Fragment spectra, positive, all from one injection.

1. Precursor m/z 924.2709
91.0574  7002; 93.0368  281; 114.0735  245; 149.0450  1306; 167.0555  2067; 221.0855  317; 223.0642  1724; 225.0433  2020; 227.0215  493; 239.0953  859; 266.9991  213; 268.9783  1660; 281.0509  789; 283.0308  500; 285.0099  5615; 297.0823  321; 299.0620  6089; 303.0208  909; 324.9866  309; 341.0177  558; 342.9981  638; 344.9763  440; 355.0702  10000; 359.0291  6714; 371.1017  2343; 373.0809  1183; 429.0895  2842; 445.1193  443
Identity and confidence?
Likely siloxane background ion. RT 11.7 min.

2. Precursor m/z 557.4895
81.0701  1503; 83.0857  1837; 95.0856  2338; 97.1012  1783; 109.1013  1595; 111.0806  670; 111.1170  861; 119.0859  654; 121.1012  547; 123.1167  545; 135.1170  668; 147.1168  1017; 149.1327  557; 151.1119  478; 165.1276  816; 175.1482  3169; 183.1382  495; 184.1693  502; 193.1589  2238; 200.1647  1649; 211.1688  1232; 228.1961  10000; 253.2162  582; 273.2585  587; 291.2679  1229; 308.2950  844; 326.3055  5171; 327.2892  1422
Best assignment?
Best ion formula, uncertain: C32H65N2O5+. Another ion of the same compound would help confirm this. RT 11.9 min.
Peak assignments: 81.0701 C6H9+; 83.0857 C6H11+; 95.0856 C7H11+; 97.1012 C7H13+; 109.1013 C8H13+; 111.0806 C7H11O+; 111.1170 C8H15+; 119.0859 C9H11+; 121.1012 C9H13+; 123.1167 C9H15+; 135.1170 C10H15+; 147.1168 C11H15+; 149.1327 C11H17+; 151.1119 C10H15O+; 165.1276 C11H17O+; 175.1482 C13H19+; 183.1382 C11H19O2+; 184.1693 C11H22NO+; 193.1589 C13H21O+; 200.1647 C11H22NO2+; 211.1688 C13H23O2+; 228.1961 C13H26NO2+; 253.2162 C16H29O2+; 273.2585 C20H33+; 291.2679 C20H35O+; 308.2950 C20H38NO+; 326.3055 C20H40NO2+; 327.2892 C20H39O3+

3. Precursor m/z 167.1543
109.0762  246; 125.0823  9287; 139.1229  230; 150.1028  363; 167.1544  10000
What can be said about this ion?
Best ion formula, uncertain: C10H19N2+. This spectrum alone may not be enough to confirm it. RT 11.7 min.

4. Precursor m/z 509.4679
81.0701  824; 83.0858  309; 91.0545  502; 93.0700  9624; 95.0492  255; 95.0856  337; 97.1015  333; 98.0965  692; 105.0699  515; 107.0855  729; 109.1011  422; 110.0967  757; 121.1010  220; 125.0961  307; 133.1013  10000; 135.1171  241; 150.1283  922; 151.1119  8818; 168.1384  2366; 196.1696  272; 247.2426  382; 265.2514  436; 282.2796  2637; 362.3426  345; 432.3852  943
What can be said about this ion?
Best ion formula, uncertain: C31H61N2O3+. Another ion of the same compound would help confirm this. RT 11.8 min.
Peak assignments: 81.0701 C6H9+; 91.0545 C7H7+; 93.0700 C7H9+; 98.0965 C6H12N+; 105.0699 C8H9+; 107.0855 C8H11+; 109.1011 C8H13+; 110.0967 C7H12N+; 133.1013 C10H13+; 150.1283 C10H16N+; 151.1119 C10H15O+; 168.1384 C10H18NO+; 282.2796 C18H36NO+; 432.3852 C28H50NO2+ loss of C3H11NO

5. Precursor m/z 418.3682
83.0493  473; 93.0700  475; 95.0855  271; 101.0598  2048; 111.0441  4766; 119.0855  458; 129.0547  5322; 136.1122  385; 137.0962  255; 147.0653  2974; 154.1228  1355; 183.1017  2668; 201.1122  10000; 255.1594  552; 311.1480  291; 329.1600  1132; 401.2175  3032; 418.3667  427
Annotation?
Composition C27H48NO2+; not identified further. Another ion of the same compound would help confirm this. Some main peaks are unassigned, so the spectrum may be mixed. RT 11.8 min.

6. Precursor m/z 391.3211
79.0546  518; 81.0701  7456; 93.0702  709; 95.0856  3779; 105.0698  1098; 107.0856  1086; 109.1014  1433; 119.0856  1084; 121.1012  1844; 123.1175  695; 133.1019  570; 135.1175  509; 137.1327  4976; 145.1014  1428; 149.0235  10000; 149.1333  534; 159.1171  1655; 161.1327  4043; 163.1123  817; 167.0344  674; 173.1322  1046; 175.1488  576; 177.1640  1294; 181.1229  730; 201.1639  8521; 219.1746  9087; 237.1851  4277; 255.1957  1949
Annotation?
Composition C25H43O3+; not identified further. RT 11.8 min.
Peak assignments: 79.0546 C6H7+; 81.0701 C6H9+; 93.0702 C7H9+; 95.0856 C7H11+; 105.0698 C8H9+; 107.0856 C8H11+; 109.1014 C8H13+; 119.0856 C9H11+; 121.1012 C9H13+; 123.1175 C9H15+; 133.1019 C10H13+; 135.1175 C10H15+; 137.1327 C10H17+; 145.1014 C11H13+; 149.1333 C11H17+; 159.1171 C12H15+; 161.1327 C12H17+; 163.1123 C11H15O+; 173.1322 C13H17+; 175.1488 C13H19+; 177.1640 C13H21+; 181.1229 C11H17O2+; 201.1639 C15H21+; 219.1746 C15H23O+; 237.1851 C15H25O2+; 255.1957 C15H27O3+

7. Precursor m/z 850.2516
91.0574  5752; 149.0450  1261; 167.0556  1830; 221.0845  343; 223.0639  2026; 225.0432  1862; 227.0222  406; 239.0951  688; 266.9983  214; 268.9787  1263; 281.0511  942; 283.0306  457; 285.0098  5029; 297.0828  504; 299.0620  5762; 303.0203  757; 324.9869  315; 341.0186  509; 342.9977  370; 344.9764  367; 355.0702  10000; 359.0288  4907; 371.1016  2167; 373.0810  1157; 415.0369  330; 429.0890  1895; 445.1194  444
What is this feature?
Likely siloxane background ion. RT 11.8 min.

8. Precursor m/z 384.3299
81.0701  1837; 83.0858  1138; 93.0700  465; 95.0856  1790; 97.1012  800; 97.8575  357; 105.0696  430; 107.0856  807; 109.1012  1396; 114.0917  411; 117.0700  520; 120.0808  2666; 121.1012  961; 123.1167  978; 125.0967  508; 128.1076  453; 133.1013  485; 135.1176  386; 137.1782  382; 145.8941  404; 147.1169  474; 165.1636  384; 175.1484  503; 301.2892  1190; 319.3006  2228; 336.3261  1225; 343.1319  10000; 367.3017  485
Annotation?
Ion C23H46NOS+, likely [M+H]+ of C23H45NOS; structure open. This scan alone may not settle the call. RT 11.9 min.
Peak assignments: 81.0701 C6H9+; 83.0858 C6H11+; 93.0700 C7H9+; 95.0856 C7H11+; 97.1012 C7H13+; 105.0696 C8H9+; 107.0856 C8H11+; 109.1012 C8H13+; 114.0917 C6H12NO+; 117.0700 C9H9+; 120.0808 C8H10N+; 121.1012 C9H13+; 123.1167 C9H15+; 125.0967 C8H13O+; 128.1076 C7H14NO+; 133.1013 C10H13+; 147.1169 C11H15+; 175.1484 C13H19+; 301.2892 C22H37+ loss of CH9NOS; 319.3006 C22H39O+ loss of CH7NS; 336.3261 C22H42NO+ loss of CH4S

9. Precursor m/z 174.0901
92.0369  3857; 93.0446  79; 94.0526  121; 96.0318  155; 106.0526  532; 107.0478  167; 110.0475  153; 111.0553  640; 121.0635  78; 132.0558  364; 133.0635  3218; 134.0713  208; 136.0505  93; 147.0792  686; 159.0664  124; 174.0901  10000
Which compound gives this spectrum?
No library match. No formula scored well. Losses from the precursor: HCN to 147.0792. By mass alone: 134.0713 C7H8N3+, 132.0558 C7H6N3+. RT 11.6 min.

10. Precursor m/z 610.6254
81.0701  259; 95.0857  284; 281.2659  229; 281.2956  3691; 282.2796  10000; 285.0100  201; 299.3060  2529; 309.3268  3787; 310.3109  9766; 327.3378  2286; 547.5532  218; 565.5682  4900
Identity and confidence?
Best ion formula, uncertain: C38H80N3O2+. Another ion of the same compound would help confirm this. RT 11.7 min.
Peak assignments: 281.2956 C18H37N2+; 282.2796 C18H36NO+; 299.3060 C18H39N2O+; 309.3268 C20H41N2+; 310.3109 C20H40NO+; 327.3378 C20H43N2O+; 565.5682 C36H73N2O2+ loss of C2H7N

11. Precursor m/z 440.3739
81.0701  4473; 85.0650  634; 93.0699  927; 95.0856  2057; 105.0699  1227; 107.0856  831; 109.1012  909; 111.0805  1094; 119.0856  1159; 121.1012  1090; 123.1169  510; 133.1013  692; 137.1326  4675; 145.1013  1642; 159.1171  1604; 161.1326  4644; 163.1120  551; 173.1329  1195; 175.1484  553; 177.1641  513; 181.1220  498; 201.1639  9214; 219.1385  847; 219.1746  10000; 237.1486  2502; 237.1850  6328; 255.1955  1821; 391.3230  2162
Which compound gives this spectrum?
Ion C26H50NO4+, likely [M+NH4]+ of C26H46O4; structure open. RT 11.6 min.
Peak assignments: 81.0701 C6H9+; 85.0650 C5H9O+; 93.0699 C7H9+; 95.0856 C7H11+; 105.0699 C8H9+; 107.0856 C8H11+; 109.1012 C8H13+; 111.0805 C7H11O+; 119.0856 C9H11+; 121.1012 C9H13+; 123.1169 C9H15+; 133.1013 C10H13+; 137.1326 C10H17+; 145.1013 C11H13+; 159.1171 C12H15+; 161.1326 C12H17+; 163.1120 C11H15O+; 173.1329 C13H17+; 175.1484 C13H19+; 177.1641 C13H21+; 181.1220 C11H17O2+; 201.1639 C15H21+; 219.1385 C14H19O2+; 219.1746 C15H23O+; 237.1486 C14H21O3+; 237.1850 C15H25O2+; 255.1955 C15H27O3+

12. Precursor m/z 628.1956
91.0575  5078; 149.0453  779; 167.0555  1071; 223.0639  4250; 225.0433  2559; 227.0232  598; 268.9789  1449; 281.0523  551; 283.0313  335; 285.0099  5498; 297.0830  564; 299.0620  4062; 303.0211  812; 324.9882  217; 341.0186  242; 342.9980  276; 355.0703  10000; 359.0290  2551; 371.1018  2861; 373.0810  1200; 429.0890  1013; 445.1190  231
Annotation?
Likely siloxane background ion. RT 11.7 min.

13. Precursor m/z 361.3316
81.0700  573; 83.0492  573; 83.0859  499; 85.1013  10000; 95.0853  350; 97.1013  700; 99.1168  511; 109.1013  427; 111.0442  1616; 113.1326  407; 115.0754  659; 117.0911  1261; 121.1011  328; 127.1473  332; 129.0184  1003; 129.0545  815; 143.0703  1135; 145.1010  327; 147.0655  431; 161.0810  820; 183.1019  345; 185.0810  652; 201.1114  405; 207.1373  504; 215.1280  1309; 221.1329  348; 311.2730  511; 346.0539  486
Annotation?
Ion C21H45O4+, likely [M+H]+ of C21H44O4; structure open. RT 11.7 min.
Peak assignments: 81.0700 C6H9+; 83.0492 C5H7O+; 83.0859 C6H11+; 85.1013 C6H13+; 97.1013 C7H13+; 99.1168 C7H15+; 109.1013 C8H13+; 113.1326 C8H17+; 115.0754 C6H11O2+; 117.0911 C6H13O2+
Chance of each structure for C21H44O4 [M+H]+: 10% 2-[2-(2-pentadecoxyethoxy)ethoxy]ethanol, CCCCCCCCCCCCCCCOCCOCCOCCO; 90% other

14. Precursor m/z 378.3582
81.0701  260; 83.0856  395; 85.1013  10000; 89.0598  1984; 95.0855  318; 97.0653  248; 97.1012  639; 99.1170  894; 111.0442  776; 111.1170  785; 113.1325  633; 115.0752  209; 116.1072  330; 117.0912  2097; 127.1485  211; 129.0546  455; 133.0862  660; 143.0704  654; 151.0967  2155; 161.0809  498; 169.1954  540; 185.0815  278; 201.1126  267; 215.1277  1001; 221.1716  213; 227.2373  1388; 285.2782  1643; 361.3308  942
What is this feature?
Tentatively 1-[1-(1-dodecoxypropan-2-yloxy)propan-2-yloxy]propan-2-ol, CCCCCCCCCCCCOCC(C)OCC(C)OCC(C)O or a related isomer (C21H44O4, [M+NH4]+). RT 11.7 min.
Peak assignments: 85.1013 C6H13+; 97.1012 C7H13+; 99.1170 C7H15+; 111.1170 C8H15+; 113.1325 C8H17+; 117.0912 C6H13O2+; 151.0967 C6H15O4+; 169.1954 C12H25+; 285.2782 C18H37O2+ loss of C3H11NO2; 361.3308 C21H45O4+ loss of NH3
Chance of each structure for C21H44O4 [M+NH4]+: 55% 1-[1-(1-dodecoxypropan-2-yloxy)propan-2-yloxy]propan-2-ol, CCCCCCCCCCCCOCC(C)OCC(C)OCC(C)O; 5% 2-[2-(2-pentadecoxyethoxy)ethoxy]ethanol, CCCCCCCCCCCCCCCOCCOCCOCCO; 3% 2-[2-(2-dodecoxypropoxy)propoxy]propan-1-ol, CCCCCCCCCCCCOC(C)COC(C)COC(C)CO; 37% other

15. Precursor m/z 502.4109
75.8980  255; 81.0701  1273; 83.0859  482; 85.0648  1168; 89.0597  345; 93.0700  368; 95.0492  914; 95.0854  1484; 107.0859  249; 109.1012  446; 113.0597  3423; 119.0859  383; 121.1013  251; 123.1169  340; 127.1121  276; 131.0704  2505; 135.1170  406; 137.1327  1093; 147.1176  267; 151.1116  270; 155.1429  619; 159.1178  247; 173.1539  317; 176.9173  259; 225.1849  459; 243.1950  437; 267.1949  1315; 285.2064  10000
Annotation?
Ion C28H56NO6+, likely [M+NH4]+ of C28H52O6; structure open. RT 11.7 min.
Peak assignments: 81.0701 C6H9+; 83.0859 C6H11+; 85.0648 C5H9O+; 95.0492 C6H7O+; 95.0854 C7H11+; 109.1012 C8H13+; 113.0597 C6H9O2+; 131.0704 C6H11O3+; 135.1170 C10H15+; 137.1327 C10H17+; 155.1429 C10H19O+; 225.1849 C14H25O2+; 243.1950 C14H27O3+; 267.1949 C16H27O3+; 285.2064 C16H29O4+

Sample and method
Source given for the study: environmental samples
MS platform: Q Exactive
Preparation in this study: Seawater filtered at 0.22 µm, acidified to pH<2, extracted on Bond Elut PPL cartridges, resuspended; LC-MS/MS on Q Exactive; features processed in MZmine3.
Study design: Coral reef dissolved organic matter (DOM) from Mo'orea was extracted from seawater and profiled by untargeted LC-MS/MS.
Material: seawater DOM (PPL extract)
Setting: coral reef, Mo'orea
Method: Q Exactive LC-MS/MS, PPL extract
Data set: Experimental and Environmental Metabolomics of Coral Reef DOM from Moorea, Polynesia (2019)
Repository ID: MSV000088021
